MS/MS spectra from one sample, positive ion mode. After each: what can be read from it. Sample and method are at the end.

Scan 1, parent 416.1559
69.0334|0.146 <C4H5O+>
81.0331|0.059 <C5H5O+>
85.0283|0.296 <C4H5O2+>
86.0598|0.044 <C4H8NO+>
87.0440|0.170 <C4H7O2+>
97.0282|0.105 <C5H5O2+>
127.0388|0.082 <C6H7O3+>
135.9621|0.034
150.0551|0.143 <C8H8NO2+>
151.0393|0.090 <C8H7O3+>
177.0783|0.055
181.9664|0.136
190.0866|0.095 <C11H12NO2+>
206.0823|0.148
218.0822|0.107
226.1081|0.098 <C11H16NO4+>
226.9650|0.058
227.9742|0.042
236.0926|0.327
249.9564|0.051
254.1031|1.000 <C12H16NO5+>
254.1324|0.051
371.9467|0.045
What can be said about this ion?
Best ion formula, uncertain: C18H26NO10+. Retention time: 2.1 min.

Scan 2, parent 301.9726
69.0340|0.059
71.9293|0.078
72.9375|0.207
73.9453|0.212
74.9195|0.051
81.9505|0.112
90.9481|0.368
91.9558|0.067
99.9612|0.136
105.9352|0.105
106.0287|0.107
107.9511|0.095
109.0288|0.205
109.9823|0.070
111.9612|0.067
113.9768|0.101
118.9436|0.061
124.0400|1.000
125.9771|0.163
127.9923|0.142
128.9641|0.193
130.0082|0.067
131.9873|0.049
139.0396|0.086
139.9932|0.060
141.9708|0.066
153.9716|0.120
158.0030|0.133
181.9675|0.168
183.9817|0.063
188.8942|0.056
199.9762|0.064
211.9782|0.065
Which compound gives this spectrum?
Likely inorganic or metal-containing ion. Retention time: 1.3 min.

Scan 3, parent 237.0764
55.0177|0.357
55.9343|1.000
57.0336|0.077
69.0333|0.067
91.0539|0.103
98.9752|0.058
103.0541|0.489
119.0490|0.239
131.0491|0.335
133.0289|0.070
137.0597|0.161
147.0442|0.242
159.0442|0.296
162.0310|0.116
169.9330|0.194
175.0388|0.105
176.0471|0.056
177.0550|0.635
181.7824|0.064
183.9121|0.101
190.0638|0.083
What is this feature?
Mass differences fit C2H4O2 to 177.0550. Small ions: 137.0597 C8H9O2+, 103.0541 C8H7+, 91.0539 C7H7+, 69.0333 C4H5O+, 57.0336 C3H5O+, 55.0177 C3H3O+. No formula scored well. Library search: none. Retention time: 1.8 min.

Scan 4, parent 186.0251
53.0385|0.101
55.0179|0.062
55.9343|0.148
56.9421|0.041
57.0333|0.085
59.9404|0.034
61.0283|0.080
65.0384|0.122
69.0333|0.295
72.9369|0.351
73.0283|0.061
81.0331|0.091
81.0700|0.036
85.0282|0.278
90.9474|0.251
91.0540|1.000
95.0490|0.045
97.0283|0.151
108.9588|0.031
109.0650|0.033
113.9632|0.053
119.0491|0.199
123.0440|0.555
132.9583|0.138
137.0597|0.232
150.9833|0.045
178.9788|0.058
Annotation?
No formula scored well. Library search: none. Retention time: 2.4 min.

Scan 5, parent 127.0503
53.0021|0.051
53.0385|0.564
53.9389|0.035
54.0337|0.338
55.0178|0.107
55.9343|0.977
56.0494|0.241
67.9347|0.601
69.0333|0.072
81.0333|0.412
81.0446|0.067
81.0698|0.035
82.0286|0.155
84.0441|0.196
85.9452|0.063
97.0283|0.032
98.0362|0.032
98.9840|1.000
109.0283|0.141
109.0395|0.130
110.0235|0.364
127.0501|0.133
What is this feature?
Composition C5H7N2O2+; not identified further. Retention time: 1.3 min.

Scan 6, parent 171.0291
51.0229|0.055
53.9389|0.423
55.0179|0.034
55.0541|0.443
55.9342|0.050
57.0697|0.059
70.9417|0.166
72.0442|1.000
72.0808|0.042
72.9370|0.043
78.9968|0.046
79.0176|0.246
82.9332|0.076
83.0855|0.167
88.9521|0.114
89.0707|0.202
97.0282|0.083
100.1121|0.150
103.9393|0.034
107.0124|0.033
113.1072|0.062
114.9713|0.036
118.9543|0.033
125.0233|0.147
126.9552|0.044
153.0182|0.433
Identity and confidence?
Ion C7H7O5+, likely [M+H]+ of C7H6O5; structure open. Some main peaks are unassigned, so the spectrum may be mixed. Retention time: 1.6 min.

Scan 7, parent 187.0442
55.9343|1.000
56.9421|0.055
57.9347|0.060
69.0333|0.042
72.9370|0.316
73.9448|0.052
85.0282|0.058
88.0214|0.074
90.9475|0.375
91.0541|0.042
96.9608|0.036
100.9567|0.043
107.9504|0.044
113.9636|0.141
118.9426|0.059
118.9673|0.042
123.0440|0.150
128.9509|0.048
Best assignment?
Small ions: 123.0440 C7H7O2+. No formula scored well. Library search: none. Retention time: 2.4 min.

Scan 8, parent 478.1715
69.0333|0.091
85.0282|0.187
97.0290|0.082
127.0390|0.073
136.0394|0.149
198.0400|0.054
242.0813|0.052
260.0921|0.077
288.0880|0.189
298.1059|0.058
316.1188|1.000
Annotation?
Ion C23H28NO10+, likely [M+H]+ of C23H27NO10; structure open. Retention time: 1.7 min.

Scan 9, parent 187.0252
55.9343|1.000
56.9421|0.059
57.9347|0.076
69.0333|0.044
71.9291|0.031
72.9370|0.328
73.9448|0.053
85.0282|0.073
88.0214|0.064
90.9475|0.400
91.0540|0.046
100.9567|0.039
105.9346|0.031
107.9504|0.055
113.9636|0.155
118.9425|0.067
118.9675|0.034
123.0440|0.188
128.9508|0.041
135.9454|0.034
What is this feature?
Likely inorganic or metal-containing ion. Retention time: 2.4 min.

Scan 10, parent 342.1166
137.0597|0.094 <C8H9O2+>
140.0707|0.351 <C7H10NO2+>
143.0310|0.078 <C4H8NaO4+>
162.0528|0.206 <C7H9NNaO2+>
180.0646|1.000 <C9H10NO3+>
185.0422|0.127 <C6H10NaO5+>
203.0529|0.888 <C6H12NaO6+>
254.0948|0.054
342.1174|0.104 <C13H21NNaO8+ precursor>
Annotation?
Ion C13H21NNaO8+, likely [M+Na]+ of C13H21NO8; structure open. Retention time: 1.5 min.

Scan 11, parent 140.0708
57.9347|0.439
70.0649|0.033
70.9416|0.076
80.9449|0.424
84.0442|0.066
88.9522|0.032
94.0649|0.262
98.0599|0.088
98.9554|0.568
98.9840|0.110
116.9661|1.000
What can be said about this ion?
Best ion formula, uncertain: C7H10NO2+. Another ion of the same compound would help confirm this. Some main peaks are unassigned, so the spectrum may be mixed. Retention time: 1.5 min.

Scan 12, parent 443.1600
70.0678|0.070
85.0279|0.060 <C4H5O2+>
122.0712|1.000 <C6H8N3+>
123.0792|0.258 <C6H9N3+•>
281.1080|0.716
371.2983|0.065
Best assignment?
Best ion formula, uncertain: C18H27N4O7S+. Retention time: 1.7 min.
Structure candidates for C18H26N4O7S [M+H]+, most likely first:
- Cc1ncc(Cn2c(C)c(CCOC3OC(CO)C(O)C(O)C3O)sc2=O)c(N)n1 (in silico) 17%
- not listed 83%

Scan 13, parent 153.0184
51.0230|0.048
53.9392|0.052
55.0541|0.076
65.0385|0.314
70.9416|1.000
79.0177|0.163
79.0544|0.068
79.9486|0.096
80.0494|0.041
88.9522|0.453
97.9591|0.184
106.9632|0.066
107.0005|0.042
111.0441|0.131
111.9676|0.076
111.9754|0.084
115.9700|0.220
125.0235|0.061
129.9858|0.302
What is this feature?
Best ion formula, uncertain: C7H5O4+. Some main peaks are unassigned, so the spectrum may be mixed. Retention time: 1.6 min.

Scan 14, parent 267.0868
55.0181|0.260 <C3H3O+>
55.0544|0.061 <C4H7+>
57.0701|0.079 <C4H9+>
67.0545|0.102 <C5H7+>
69.0703|0.055 <C5H9+>
79.0547|0.104 <C6H7+>
81.0338|1.000 <C5H5O+>
91.0544|0.107 <C7H7+>
93.0705|0.084 <C7H9+>
95.0858|0.120 <C7H11+>
103.0544|0.120 <C8H7+>
105.0337|0.055 <C7H5O+>
105.0705|0.388 <C8H9+>
107.0497|0.238 <C7H7O+>
119.0494|0.080 <C8H7O+>
121.0654|0.230 <C8H9O+>
131.0497|0.099 <C9H7O+>
133.0655|0.336 <C9H9O+>
135.0442|0.052 <C8H7O2+>
146.0374|0.126
147.0449|0.180 <C9H7O2+>
149.0603|0.156 <C9H9O2+>
160.0531|0.093
161.0612|0.199
163.0401|0.117
177.0557|0.235
181.0511|0.053
188.0475|0.062
189.0560|0.080
192.0426|0.080
194.1396|0.051
205.0511|0.083
206.0584|0.091
207.0667|0.189
220.0734|0.113 <C12H12O4+•>
What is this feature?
Best ion formula, uncertain: C13H15O6+. Retention time: 2.1 min.

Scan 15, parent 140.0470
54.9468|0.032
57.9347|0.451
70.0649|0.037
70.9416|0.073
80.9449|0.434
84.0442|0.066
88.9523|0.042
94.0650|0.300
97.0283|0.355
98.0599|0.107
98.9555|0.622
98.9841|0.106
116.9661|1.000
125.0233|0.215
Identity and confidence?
Small ions: 125.0233 C6H5O3+, 97.0283 C5H5O2+, 84.0442 C4H6NO+. No formula scored well. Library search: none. Retention time: 1.5 min.

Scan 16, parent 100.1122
55.0541|0.315 <C4H7+ loss of C2H7N>
56.0494|0.154 <C3H6N+ loss of C3H8>
57.0572|0.040
57.9347|0.046
58.0286|1.000
58.0650|0.164 <C3H8N+ loss of C3H6>
58.9977|0.064
69.0333|0.244
69.0697|0.065 <C5H9+ loss of CH5N>
70.0650|0.273 <C4H8N+ loss of C2H6>
71.0728|0.278
72.0806|0.115 <C4H10N+ loss of C2H4>
82.0650|0.071
98.0600|0.036
100.1119|0.160 <C6H14N+ precursor>
Identity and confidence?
Ion C6H14N+, likely [M+H]+ of C6H13N; structure open. Class: Organonitrogen compounds. Retention time: 1.3 min.
Structure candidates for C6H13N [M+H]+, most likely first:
- Cyclohexylamine, NC1CCCCC1 24%
- not listed 76%

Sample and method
Organism: Piper
Instrument: Orbitrap ID-X
Preparation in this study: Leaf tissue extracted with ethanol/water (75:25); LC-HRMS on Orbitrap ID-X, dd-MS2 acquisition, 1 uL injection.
Extract: ethanol/water 75:25
Material: leaf
Method: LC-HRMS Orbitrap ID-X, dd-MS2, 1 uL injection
Study: Piper Plants LC-HRMS Screening
